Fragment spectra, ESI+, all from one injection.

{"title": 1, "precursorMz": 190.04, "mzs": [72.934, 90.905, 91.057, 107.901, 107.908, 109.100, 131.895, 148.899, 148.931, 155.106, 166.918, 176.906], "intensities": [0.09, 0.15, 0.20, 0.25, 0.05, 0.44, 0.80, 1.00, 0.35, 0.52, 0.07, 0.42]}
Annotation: Likely inorganic or metal-containing ion. It comes off at 416 s.

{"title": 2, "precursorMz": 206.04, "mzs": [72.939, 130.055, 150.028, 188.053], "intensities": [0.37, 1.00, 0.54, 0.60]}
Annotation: Likely inorganic or metal-containing ion. This scan alone may not settle the call. It comes off at 416 s.

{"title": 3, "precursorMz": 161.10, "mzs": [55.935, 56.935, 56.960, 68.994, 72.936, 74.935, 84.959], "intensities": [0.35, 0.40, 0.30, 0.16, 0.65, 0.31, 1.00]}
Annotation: Likely inorganic or metal-containing ion. It comes off at 417 s.

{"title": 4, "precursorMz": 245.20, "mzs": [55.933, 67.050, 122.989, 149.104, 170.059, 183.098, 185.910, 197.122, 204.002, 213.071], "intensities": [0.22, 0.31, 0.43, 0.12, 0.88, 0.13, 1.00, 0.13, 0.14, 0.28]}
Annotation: Likely inorganic or metal-containing ion. This scan alone may not settle the call. It comes off at 418 s.

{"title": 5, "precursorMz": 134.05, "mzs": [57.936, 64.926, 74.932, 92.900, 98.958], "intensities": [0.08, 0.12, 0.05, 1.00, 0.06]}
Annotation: Likely inorganic or metal-containing ion. It comes off at 417 s.

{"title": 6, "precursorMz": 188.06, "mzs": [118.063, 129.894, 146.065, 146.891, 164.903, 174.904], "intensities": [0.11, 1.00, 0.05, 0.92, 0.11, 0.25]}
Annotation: Likely inorganic or metal-containing ion. This scan alone may not settle the call. It comes off at 416 s.

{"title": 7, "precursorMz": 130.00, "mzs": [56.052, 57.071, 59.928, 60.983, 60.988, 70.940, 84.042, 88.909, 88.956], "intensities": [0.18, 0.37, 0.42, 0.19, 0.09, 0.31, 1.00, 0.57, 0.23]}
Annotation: Likely inorganic or metal-containing ion. This scan alone may not settle the call. It comes off at 418 s.

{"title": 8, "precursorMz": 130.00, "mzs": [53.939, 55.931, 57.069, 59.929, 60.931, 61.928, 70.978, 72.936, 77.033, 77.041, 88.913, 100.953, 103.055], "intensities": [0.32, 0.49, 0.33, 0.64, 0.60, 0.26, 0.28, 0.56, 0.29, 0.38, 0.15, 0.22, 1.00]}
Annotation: Likely inorganic or metal-containing ion. This scan alone may not settle the call. It comes off at 415 s.

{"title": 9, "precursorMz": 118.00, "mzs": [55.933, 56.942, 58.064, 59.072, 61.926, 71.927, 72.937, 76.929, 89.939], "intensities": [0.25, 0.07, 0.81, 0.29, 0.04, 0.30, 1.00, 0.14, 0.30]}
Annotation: Likely inorganic or metal-containing ion. It comes off at 415 s.

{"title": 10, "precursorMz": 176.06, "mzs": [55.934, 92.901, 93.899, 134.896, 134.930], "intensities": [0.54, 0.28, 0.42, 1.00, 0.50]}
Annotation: Likely inorganic or metal-containing ion. This scan alone may not settle the call. It comes off at 418 s.

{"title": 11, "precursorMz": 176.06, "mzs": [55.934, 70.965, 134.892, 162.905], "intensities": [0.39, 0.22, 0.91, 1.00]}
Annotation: Likely inorganic or metal-containing ion. This scan alone may not settle the call. It comes off at 416 s.

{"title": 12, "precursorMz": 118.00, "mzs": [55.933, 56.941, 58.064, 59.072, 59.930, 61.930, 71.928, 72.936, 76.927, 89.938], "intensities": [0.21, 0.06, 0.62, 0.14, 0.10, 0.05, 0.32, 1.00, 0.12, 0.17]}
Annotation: Likely inorganic or metal-containing ion. It comes off at 417 s.

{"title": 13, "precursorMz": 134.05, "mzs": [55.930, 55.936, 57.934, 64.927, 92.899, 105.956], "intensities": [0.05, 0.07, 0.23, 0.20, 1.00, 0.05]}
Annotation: Likely inorganic or metal-containing ion. It comes off at 419 s.

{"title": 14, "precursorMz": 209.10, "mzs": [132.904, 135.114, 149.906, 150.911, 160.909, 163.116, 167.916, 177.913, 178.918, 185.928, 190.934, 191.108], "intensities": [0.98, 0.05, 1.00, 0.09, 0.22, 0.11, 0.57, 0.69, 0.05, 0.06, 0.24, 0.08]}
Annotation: Likely inorganic or metal-containing ion. It comes off at 418 s.

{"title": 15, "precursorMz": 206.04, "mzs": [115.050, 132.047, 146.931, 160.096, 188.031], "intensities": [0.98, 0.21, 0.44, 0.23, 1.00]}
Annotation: Likely inorganic or metal-containing ion. This scan alone may not settle the call. It comes off at 419 s.

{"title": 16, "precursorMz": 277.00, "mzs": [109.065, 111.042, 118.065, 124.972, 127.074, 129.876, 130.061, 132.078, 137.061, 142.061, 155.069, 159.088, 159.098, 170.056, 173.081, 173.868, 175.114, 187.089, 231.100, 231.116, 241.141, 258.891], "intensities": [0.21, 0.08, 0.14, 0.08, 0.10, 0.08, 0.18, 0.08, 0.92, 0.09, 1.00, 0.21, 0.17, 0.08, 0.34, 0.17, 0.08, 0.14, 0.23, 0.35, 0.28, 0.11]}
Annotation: Likely inorganic or metal-containing ion. This scan alone may not settle the call. It comes off at 418 s.

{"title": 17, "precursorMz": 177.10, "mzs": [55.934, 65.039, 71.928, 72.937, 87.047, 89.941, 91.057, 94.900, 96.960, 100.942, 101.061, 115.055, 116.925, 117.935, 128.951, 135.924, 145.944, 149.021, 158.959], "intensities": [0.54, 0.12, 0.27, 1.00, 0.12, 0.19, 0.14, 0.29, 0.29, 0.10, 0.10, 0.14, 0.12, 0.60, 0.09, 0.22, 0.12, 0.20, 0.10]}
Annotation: Likely inorganic or metal-containing ion. It comes off at 415 s.

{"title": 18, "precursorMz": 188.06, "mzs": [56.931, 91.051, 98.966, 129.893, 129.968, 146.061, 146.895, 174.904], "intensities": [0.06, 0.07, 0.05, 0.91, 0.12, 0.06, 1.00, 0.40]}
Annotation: Likely inorganic or metal-containing ion. It comes off at 419 s.

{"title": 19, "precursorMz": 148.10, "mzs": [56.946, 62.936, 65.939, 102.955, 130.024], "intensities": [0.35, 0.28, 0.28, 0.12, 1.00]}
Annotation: Likely inorganic or metal-containing ion. This scan alone may not settle the call. It comes off at 417 s.

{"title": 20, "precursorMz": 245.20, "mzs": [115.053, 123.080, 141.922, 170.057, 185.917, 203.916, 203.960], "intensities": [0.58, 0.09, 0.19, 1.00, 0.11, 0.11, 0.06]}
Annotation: Likely inorganic or metal-containing ion. This scan alone may not settle the call. It comes off at 416 s.

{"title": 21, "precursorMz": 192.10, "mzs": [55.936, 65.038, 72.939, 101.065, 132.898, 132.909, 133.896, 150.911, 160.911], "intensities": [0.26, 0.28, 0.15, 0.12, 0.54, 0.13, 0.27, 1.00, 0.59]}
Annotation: Likely inorganic or metal-containing ion. This scan alone may not settle the call. It comes off at 417 s.

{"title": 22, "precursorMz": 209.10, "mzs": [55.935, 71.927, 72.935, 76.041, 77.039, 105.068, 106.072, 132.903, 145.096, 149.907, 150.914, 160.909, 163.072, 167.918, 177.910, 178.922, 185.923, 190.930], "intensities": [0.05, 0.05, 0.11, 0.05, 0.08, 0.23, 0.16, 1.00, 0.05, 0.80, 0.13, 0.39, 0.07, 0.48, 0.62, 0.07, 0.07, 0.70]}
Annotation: Likely inorganic or metal-containing ion. The spectrum may be mixed. It comes off at 416 s.

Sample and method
Sample origin: Mus musculus
Mass spectrometer: ABI Sciex 5600 TripleTOF
Treatment: untreated control
Material: serum
Genotype: wild type
This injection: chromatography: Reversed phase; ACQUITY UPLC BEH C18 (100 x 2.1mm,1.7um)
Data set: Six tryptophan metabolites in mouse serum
